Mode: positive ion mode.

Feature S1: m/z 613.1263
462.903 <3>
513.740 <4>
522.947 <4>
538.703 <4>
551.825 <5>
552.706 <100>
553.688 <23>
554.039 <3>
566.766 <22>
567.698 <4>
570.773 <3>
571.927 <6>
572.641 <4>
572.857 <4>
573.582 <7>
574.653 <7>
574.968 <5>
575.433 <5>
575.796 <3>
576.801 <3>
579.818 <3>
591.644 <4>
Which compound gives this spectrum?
Reads as inorganic or metal-containing ion. (p = 0.65). RT 18.9 min.

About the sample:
Source: Fungi
Instrument: amaZon X
Preparation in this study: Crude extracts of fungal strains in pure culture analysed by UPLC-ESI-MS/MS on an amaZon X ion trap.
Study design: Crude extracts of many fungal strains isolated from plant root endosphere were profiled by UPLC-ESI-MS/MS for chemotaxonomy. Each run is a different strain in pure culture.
Sample metadata: method: UPLC-ESI-MS/MS, amaZon X; material: crude extract of pure fungal culture; setting: root endosphere isolate
Project: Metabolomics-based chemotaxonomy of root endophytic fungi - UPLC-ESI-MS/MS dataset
